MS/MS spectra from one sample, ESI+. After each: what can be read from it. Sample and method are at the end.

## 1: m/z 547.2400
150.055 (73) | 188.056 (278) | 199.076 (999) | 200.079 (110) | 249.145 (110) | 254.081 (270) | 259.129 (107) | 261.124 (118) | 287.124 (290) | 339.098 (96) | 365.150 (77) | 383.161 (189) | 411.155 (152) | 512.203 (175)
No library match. Formula: undetermined. Precursor loses H2O + NH3 to 512.203. Eluted at 67 s.

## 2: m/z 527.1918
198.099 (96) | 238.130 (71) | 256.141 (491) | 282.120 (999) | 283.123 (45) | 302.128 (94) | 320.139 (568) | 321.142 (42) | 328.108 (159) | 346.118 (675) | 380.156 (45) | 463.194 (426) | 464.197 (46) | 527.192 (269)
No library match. Formula: undetermined. Eluted at 75 s.

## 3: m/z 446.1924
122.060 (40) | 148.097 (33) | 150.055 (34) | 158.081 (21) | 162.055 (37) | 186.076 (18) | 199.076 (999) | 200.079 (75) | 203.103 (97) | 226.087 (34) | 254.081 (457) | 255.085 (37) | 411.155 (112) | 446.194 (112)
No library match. Formula candidates: C22H28N3O7+ (98% of fragment height). The first would be C22H27N3O7 as [M+H]+. Under C22H28N3O7+: peaks explained: 411.155 C22H23N2O6+, 254.081 C15H12NO3+, 203.103 C8H15N2O4+, 199.076 C13H11O2+. Precursor loses H2O + NH3 to 411.155. Eluted at 78 s.

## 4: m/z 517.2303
122.060 (63) "C7H8NO+" | 150.055 (84) "C8H8NO2+" | 158.045 (90) "C6H8NO4+" | 199.076 (999) "C13H11O2+" | 200.079 (73) | 219.134 (79) "C9H19N2O4+" | 254.081 (346) "C15H12NO3+" | 257.113 (165) "C11H17N2O5+" | 261.124 (111) "C14H17N2O3+" | 339.098 (80) "C18H15N2O5+" | 365.150 (101) "C21H21N2O4+" | 383.161 (153) "C21H23N2O5+" | 411.156 (98) "C22H23N2O6+" | 482.193 (132) "C25H28N3O7+"
Tentative composition C25H33N4O8+. (p = 0.81). Eluted at 80 s.

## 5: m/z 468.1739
144.042 (144) | 151.039 (48) | 170.079 (274) "C6H11F3NO+" | 177.066 (119) "C9H9N2O2+" | 178.069 (72) | 199.076 (85) "C13H11O2+" | 200.079 (93) "C8H12N2O4+•" | 255.085 (89) "C10H14F3O4+" | 322.069 (53) | 339.096 (437) | 396.117 (106) "C18H17F3N3O4+" | 406.174 (321) "C21H23F3N3O2+" | 450.164 (302) "C22H23F3N3O4+" | 468.175 (999) "C22H25F3N3O5+ (precursor)"
Tentative composition C22H25F3N3O5+. (p = 0.53). Eluted at 82 s.

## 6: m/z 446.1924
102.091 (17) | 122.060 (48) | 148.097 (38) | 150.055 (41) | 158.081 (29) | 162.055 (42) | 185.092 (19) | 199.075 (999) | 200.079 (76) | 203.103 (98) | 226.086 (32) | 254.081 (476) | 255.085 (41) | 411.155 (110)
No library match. Formula candidates: C22H28N3O7+ (97% of fragment height). The first would be C22H27N3O7 as [M+H]+. Under C22H28N3O7+: fragments: 411.155 C22H23N2O6+, 254.081 C15H12NO3+, 203.103 C8H15N2O4+, 199.075 C13H11O2+, 162.055 C9H8NO2+, 150.055 C8H8NO2+, 122.060 C7H8NO+. Precursor loses H2O + NH3 to 411.155. Eluted at 83 s.

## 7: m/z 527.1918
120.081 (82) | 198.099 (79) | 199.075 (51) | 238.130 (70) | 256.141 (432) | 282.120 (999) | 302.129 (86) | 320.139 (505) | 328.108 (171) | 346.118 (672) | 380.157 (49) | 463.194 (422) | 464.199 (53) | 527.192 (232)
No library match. Formula: undetermined. Small ions: 120.081 C8H10N+. Eluted at 86 s.

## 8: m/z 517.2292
122.060 (63) "C7H8NO+" | 150.055 (93) "C8H8NO2+" | 158.045 (96) "C6H8NO4+" | 199.075 (999) "C13H11O2+" | 200.079 (69) | 219.134 (68) "C9H19N2O4+" | 254.081 (337) "C15H12NO3+" | 257.113 (154) "C11H17N2O5+" | 261.124 (119) "C14H17N2O3+" | 339.098 (80) "C18H15N2O5+" | 365.150 (80) "C21H21N2O4+" | 383.160 (140) "C21H23N2O5+" | 411.155 (95) "C22H23N2O6+" | 482.193 (127) "C25H28N3O7+"
Tentative composition C25H33N4O8+. (p = 0.81). Eluted at 92 s.

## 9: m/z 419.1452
160.076 (118) "C10H10NO+" | 186.092 (142) "C12H12NO+" | 201.123 (334) "C9H17N2O3+" | 219.134 (207) | 230.081 (174) "C13H12NO3+" | 261.124 (161) "C14H17N2O3+" | 285.124 (286) "C16H17N2O3+" | 303.134 (999) "C16H19N2O4+" | 309.124 (222) "C18H17N2O3+" | 311.139 (437) "C18H19N2O3+" | 313.118 (470) "C17H17N2O4+" | 337.118 (320) "C19H17N2O4+" | 355.129 (242) "C19H19N2O5+" | 401.135 (176) "C20H21N2O7+"
C20H23N2O8+; most likely C20H22N2O8 as [M+H]+. No structure assigned. (p = 0.84). Eluted at 92 s.

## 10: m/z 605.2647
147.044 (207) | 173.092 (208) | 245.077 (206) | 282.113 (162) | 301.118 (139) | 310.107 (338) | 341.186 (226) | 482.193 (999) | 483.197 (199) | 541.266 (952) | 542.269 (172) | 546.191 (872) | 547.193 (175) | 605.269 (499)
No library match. Formula: undetermined. Precursor loses C3H9N to 546.191. Small ions: 173.092 C7H13N2O3+. Eluted at 93 s.

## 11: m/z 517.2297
150.055 (89) "C8H8NO2+" | 158.045 (76) "C6H8NO4+" | 199.075 (999) "C13H11O2+" | 200.079 (72) | 219.134 (69) "C9H19N2O4+" | 229.119 (81) "C10H17N2O4+" | 254.081 (305) "C15H12NO3+" | 257.113 (177) "C11H17N2O5+" | 261.124 (100) "C14H17N2O3+" | 339.098 (70) "C18H15N2O5+" | 365.150 (92) "C21H21N2O4+" | 383.160 (122) "C21H23N2O5+" | 411.155 (98) "C22H23N2O6+" | 482.193 (169) "C25H28N3O7+"
Tentative composition C25H33N4O8+. (p = 0.81). Eluted at 97 s.

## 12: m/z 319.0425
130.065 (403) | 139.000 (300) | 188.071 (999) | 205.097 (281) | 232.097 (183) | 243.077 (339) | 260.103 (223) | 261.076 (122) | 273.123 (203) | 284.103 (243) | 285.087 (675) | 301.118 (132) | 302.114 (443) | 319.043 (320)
Ion formula C13H12NaO8+; adduct and structure open. This scan alone may not settle the call. Some main peaks are unassigned, so the spectrum may be mixed. Eluted at 99 s.

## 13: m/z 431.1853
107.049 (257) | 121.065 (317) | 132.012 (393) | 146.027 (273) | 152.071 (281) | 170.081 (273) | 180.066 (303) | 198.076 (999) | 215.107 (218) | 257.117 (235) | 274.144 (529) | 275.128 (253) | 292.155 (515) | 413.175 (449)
Probably not a sample metabolite as such: calcium adduct ion, CaC18H34N3O4Cl+. (p = 0.57). Eluted at 100 s.

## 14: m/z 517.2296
150.055 (92) "C8H8NO2+" | 158.045 (62) "C6H8NO4+" | 199.076 (999) "C13H11O2+" | 200.079 (58) | 219.134 (70) "C9H19N2O4+" | 229.119 (61) "C10H17N2O4+" | 254.081 (320) "C15H12NO3+" | 257.113 (178) "C11H17N2O5+" | 261.124 (90) "C14H17N2O3+" | 339.098 (64) "C18H15N2O5+" | 365.150 (112) "C21H21N2O4+" | 383.160 (121) "C21H23N2O5+" | 411.155 (88) "C22H23N2O6+" | 482.193 (173) "C25H28N3O7+"
Tentative composition C25H33N4O8+. (p = 0.81). Eluted at 102 s.

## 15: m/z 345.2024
116.071 (245) "C5H10NO2+" | 121.065 (999) "C8H9O+" | 152.071 (278) "C8H10NO2+" | 154.087 (234) "C8H12NO2+" | 180.066 (262) "C9H10NO3+" | 198.076 (597) "C9H12NO4+" | 201.123 (200) "C9H17N2O3+" | 247.129 (358) "C10H19N2O5+" | 248.128 (176) "C14H18NO3+" | 257.117 (243) | 274.144 (586) "C16H20NO3+" | 275.128 (365) | 292.155 (707) "C16H22NO4+" | 310.165 (382) "C16H24NO5+"
C16H29N2O6+; most likely C16H25NO6 as [M+NH4]+. No structure assigned. (p = 0.84). Eluted at 102 s.

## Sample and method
Organism: Streptomyces sp.
Mass spectrometer: Q Exactive
Medium: ISP-2 agar
Material: culture extract
Method: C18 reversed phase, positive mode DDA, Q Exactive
Time: 14 days
Extract: methanol
Project: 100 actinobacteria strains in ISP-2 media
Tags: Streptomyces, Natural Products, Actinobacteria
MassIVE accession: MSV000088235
